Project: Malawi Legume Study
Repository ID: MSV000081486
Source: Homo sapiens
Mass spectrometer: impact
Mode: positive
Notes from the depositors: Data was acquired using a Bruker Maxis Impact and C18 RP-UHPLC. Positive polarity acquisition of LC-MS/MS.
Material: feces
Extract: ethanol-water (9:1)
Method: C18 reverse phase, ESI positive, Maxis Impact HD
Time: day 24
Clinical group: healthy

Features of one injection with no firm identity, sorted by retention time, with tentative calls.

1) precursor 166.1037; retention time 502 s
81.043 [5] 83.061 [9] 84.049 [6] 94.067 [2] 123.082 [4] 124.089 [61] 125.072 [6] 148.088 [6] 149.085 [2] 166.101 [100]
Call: Unknown.

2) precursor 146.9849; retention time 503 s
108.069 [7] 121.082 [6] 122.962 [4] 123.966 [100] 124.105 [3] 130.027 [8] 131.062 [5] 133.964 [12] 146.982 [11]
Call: Reads as inorganic or metal-containing ion.

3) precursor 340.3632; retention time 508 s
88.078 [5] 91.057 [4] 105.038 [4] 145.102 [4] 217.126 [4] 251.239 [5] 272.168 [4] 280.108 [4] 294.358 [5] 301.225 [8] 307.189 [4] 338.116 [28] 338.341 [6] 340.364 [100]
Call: Losses from the precursor: CH2O2 to 294.358.

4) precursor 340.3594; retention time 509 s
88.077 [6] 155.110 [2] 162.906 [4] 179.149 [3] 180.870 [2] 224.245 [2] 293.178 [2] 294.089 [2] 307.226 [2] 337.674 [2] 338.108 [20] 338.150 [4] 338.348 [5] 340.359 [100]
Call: Tentative composition C22H46NO+. This scan alone may not settle the call.

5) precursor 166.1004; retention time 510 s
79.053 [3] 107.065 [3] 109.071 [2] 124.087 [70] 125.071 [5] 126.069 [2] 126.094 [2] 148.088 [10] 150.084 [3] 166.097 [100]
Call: C8H12N3O+; most likely C8H11N3O as [M+H]+. No structure assigned.
Candidates for C8H11N3O [M+H]+, with the chance of each: CC(=O)Nc1ccc(C)c(N)n1 (in silico): 8%; N-(2,4-diaminophenyl)acetamide, CC(=O)Nc1ccc(N)cc1N: 8%; CC(=O)Nc1nc(N)ccc1C (in silico): 4%; CC(=O)Nc1cc(C)cc(N)n1 (in silico): 4%; other: 76%

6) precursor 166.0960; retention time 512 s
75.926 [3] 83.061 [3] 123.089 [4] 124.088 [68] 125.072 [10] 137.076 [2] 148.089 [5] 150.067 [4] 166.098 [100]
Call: C8H12N3O+; most likely C8H11N3O as [M+H]+. No structure assigned.

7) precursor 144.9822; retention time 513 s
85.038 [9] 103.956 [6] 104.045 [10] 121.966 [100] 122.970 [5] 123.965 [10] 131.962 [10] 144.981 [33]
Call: Reads as inorganic or metal-containing ion.

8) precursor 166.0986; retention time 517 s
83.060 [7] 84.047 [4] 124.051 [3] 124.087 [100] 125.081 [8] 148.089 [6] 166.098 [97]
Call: Losses from the precursor: C2H2O to 124.087. Ranked ion formulas (unconfirmed): C8H12N3O+, score 0.13.

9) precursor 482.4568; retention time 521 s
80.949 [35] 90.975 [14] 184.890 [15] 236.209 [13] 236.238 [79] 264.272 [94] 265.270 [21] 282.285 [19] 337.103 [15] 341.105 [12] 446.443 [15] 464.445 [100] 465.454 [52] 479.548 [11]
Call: Losses from the precursor: H2O to 464.445. Tentative composition C30H60NO3+. Another ion of the same compound would help confirm this. Some main peaks are unassigned, so the spectrum may be mixed.

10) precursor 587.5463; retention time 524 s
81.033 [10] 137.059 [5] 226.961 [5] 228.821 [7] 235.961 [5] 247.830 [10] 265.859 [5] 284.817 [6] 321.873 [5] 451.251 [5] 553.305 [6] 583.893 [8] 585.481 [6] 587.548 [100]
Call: Tentative composition C36H72N2NaO2+. Another ion of the same compound would help confirm this.

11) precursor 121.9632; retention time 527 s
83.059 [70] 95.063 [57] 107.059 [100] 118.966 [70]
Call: Reads as inorganic or metal-containing ion. This scan alone may not settle the call.

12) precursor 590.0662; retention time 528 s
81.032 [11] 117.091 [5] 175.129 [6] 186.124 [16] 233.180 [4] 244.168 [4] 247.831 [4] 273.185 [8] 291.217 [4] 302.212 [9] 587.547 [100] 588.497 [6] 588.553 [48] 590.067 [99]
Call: Reads as inorganic or metal-containing ion.

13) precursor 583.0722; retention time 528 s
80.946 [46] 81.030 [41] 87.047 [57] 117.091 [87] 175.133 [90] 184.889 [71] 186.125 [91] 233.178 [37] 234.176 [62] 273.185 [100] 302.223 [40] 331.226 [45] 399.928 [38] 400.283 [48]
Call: Reads as inorganic or metal-containing ion. This scan alone may not settle the call.

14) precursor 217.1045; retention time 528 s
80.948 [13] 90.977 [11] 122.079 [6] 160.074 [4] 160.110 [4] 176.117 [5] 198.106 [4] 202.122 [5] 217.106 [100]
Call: Reads as inorganic or metal-containing ion. This scan alone may not settle the call.

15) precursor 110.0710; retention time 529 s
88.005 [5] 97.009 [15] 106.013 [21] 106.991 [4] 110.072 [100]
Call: C5H8N3+; most likely C5H7N3 as [M+H]+. No structure assigned.
